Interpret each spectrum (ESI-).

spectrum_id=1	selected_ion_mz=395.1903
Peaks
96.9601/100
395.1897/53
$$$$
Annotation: Likely pregnenolone sulfate, CC(=O)C1CCC2C3CC=C4CC(OS(=O)(=O)O)CCC4(C)C3CCC12C or a close isomer (C21H32O5S, [M-H]-).
Peak formulas, by exact mass: 395.1897 C21H31O5S- precursor | 96.9601 HO4S-
Ranked candidates for C21H32O5S [M-H]-: pregnenolone sulfate, CC(=O)C1CCC2C3CC=C4CC(OS(=O)(=O)O)CCC4(C)C3CCC12C, p=41% | something else, p=59%

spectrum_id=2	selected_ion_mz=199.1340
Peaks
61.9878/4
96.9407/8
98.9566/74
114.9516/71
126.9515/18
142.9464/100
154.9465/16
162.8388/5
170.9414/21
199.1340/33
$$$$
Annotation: Ion formula probably C11H19O3-. Much of the strong signal is not assigned to this ion.

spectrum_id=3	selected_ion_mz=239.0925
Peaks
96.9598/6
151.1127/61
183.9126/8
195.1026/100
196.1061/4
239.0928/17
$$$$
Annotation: [M-H]- of C12H16O5; best candidate, uncertain: CMPF, CCCc1oc(CCC(=O)O)c(C(=O)O)c1C.
Peak formulas, by exact mass: 239.0928 C12H15O5- precursor | 195.1026 C11H15O3- (loss of CO2) | 151.1127 C10H15O- (loss of C2O4)
Ranked candidates for C12H16O5 [M-H]-: CMPF, CCCc1oc(CCC(=O)O)c(C(=O)O)c1C, p=52% | 2-carboxyethyl-5-furanpentanoic acid, O=C(O)CCCCc1ccc(CCC(=O)O)o1, p=8% | 5-(2-carboxyethyl)-3-methyl-4-propylfuran-2-carboxylic acid, CCCc1c(CCC(=O)O)oc(C(=O)O)c1C, p=4% | 2-(1-carboxyethyl)-4-methyl-5-propylfuran-3-carboxylic acid, CCCc1oc(C(C)C(=O)O)c(C(=O)O)c1C, p=4% | something else, p=32%

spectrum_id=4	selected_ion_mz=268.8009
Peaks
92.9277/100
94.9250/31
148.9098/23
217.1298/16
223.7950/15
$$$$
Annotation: Reads as inorganic or metal-containing ion.

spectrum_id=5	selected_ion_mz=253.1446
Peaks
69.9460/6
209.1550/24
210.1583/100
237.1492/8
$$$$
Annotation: Likely formula C14H22O4 ([M-H]-, ion C14H21O4-). Much of the strong signal is not assigned to this ion.

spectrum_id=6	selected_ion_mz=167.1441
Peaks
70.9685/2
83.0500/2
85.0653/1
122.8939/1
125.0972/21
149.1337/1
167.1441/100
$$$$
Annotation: Likely formula C11H20O ([M-H]-, ion C11H19O-).
Peak formulas, by exact mass: 167.1441 C11H19O- precursor | 149.1337 C11H17- (loss of H2O) | 125.0972 C8H13O- (loss of C3H6) | 85.0653 C5H9O- (loss of C6H10) | 83.0500 C5H7O- (loss of C6H12)
Ranked candidates for C11H20O [M-H]-: 4-prop-2-enyloct-1-en-4-ol, C=CCC(O)(CC=C)CCCC, p=5% | 4,8-dimethylnona-1,7-dien-4-ol, C=CCC(C)(O)CCC=C(C)C, p=4% | 4-tert-butylhepta-1,6-dien-4-ol, C=CCC(O)(CC=C)C(C)(C)C, p=4% | something else, p=87%

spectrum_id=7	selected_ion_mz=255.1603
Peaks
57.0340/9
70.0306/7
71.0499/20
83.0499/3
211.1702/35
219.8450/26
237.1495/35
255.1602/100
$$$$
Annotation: Likely formula C14H24O4 ([M-H]-, ion C14H23O4-).
Peak formulas, by exact mass: 255.1602 C14H23O4- precursor | 237.1495 C14H21O3- (loss of H2O) | 211.1702 C13H23O2- (loss of CO2) | 83.0499 C5H7O- (loss of C9H16O3) | 71.0499 C4H7O- (loss of C10H16O3) | 57.0340 C3H5O- (loss of C11H18O3)

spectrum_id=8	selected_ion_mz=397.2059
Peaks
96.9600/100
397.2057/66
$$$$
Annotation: [M-H]- of C21H34O5S, probably HPOS, CC(=O)C1CCC2C3CCC4CC(OS(=O)(=O)O)CCC4(C)C3CCC12C.
Peak formulas, by exact mass: 397.2057 C21H33O5S- precursor | 96.9600 HO4S- hydrogen sulfate

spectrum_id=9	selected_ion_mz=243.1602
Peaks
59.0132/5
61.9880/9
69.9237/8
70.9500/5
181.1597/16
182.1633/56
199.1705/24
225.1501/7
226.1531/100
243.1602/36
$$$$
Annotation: Ion formula probably C13H23O4-. Much of the strong signal is not assigned to this ion.

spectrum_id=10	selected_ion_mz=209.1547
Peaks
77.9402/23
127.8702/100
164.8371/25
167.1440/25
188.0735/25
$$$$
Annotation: Ion formula probably C13H21O2-. Much of the strong signal is not assigned to this ion.

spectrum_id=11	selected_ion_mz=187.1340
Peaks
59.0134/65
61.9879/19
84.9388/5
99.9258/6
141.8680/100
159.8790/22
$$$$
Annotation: The ion is C10H19O3-. Much of the strong signal is not assigned to this ion.

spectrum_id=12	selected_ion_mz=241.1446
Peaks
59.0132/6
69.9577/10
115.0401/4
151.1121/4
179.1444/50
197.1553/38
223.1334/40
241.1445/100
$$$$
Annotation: A weak lead: FA 13:2;O2, C13H22O4, [M-H]-.
Peak formulas, by exact mass: 241.1445 C13H21O4- precursor | 223.1334 C13H19O3- (loss of H2O) | 197.1553 C12H21O2- (loss of CO2) | 179.1444 C12H19O- (loss of CH2O3) | 151.1121 C10H15O- (loss of C3H6O3) | 115.0401 C5H7O3- (loss of C8H14O) | 59.0132 C2H3O2- (loss of C11H18O2)

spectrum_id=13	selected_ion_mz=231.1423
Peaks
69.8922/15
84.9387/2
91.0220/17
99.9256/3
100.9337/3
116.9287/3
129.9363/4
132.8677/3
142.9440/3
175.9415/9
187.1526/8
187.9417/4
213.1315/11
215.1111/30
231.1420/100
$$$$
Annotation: Ion formula probably C12H23O2S-.
Peak formulas, by exact mass: 231.1420 C12H23O2S- precursor | 215.1111 C11H19O2S- (loss of CH4) | 213.1315 C12H21OS- (loss of H2O) | 187.1526 C11H23S- (loss of CO2) | 91.0220 C3H7OS- (loss of C9H16O)

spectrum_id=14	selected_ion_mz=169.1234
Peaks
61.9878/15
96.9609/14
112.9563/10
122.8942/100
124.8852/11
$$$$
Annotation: The ion is C10H17O2-. Much of the strong signal is not assigned to this ion.

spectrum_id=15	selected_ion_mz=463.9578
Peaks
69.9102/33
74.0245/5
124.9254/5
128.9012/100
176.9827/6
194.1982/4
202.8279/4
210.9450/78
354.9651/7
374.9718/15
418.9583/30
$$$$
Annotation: Reads as inorganic or metal-containing ion.

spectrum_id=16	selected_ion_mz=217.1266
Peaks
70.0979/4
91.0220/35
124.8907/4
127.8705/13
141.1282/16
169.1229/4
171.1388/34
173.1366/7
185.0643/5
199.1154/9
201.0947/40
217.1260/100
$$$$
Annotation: Ion formula probably C11H21O2S-.
Peak formulas, by exact mass: 217.1260 C11H21O2S- precursor | 201.0947 C10H17O2S- (loss of CH4) | 199.1154 C11H19OS- (loss of H2O) | 173.1366 C10H21S- (loss of CO2) | 171.1388 C10H19O2- (loss of CH2S) | 169.1229 C10H17O2- (loss of CH4S) | 141.1282 C9H17O- (loss of C2H4OS) | 91.0220 C3H7OS- (loss of C8H14O)

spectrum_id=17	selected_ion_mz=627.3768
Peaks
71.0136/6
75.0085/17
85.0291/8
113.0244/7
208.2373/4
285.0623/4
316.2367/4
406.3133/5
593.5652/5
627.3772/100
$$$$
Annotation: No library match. No confident formula.

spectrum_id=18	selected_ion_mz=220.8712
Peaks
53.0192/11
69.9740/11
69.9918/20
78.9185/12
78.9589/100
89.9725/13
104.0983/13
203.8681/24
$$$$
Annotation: Reads as inorganic or metal-containing ion.

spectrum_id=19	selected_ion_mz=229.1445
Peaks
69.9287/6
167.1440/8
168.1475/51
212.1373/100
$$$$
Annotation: Ion formula probably C12H21O4-. Much of the strong signal is not assigned to this ion.

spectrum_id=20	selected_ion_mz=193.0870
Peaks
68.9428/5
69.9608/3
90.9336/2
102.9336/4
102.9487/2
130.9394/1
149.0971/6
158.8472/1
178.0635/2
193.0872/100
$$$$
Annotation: Likely formula C11H14O3 ([M-H]-, ion C11H13O3-).

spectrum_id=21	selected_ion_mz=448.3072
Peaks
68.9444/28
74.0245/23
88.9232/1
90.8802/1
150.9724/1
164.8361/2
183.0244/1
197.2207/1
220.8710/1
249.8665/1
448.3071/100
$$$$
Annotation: Ion formula probably C26H42NO5-.

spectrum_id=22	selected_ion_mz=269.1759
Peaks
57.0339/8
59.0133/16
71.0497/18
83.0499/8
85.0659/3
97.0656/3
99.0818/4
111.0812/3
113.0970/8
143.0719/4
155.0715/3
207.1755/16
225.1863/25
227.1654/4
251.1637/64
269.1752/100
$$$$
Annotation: Likely formula C15H26O4 ([M-H]-, ion C15H25O4-).
Peak formulas, by exact mass: 269.1752 C15H25O4- precursor | 227.1654 C13H23O3- (loss of C2H2O) | 225.1863 C14H25O2- (loss of CO2) | 207.1755 C14H23O- (loss of CH2O3) | 155.0715 C8H11O3- (loss of C7H14O) | 143.0719 C7H11O3- (loss of C8H14O) | 113.0970 C7H13O- (loss of C8H12O3) | 111.0812 C7H11O- (loss of C8H14O3) | 99.0818 C6H11O- (loss of C9H14O3) | 97.0656 C6H9O- (loss of C9H16O3) | 85.0659 C5H9O- (loss of C10H16O3) | 83.0499 C5H7O- (loss of C10H18O3) | 71.0497 C4H7O- (loss of C11H18O3) | 59.0133 C2H3O2- | 57.0339 C3H5O-

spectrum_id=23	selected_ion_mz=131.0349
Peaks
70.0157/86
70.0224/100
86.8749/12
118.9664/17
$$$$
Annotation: The ion is C5H7O4-. Much of the strong signal is not assigned to this ion.

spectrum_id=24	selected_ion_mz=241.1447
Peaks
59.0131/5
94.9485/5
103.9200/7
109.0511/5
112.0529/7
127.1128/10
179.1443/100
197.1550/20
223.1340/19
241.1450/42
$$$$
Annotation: A weak lead: FA 13:2;O2, C13H22O4, [M-H]-.
Peak formulas, by exact mass: 241.1450 C13H21O4- precursor | 223.1340 C13H19O3- (loss of H2O) | 197.1550 C12H21O2- (loss of CO2) | 179.1443 C12H19O- (loss of CH2O3) | 127.1128 C8H15O- (loss of C5H6O3) | 109.0511 C3H9O4- (loss of C10H12) | 59.0131 C2H3O2- (loss of C11H18O2)

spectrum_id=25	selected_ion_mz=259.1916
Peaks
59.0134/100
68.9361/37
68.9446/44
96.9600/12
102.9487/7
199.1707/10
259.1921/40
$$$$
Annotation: Likely formula C14H28O4 ([M-H]-, ion C14H27O4-).
Peak formulas, by exact mass: 259.1921 C14H27O4- precursor | 199.1707 C12H23O2- (loss of C2H4O2) | 59.0134 C2H3O2-
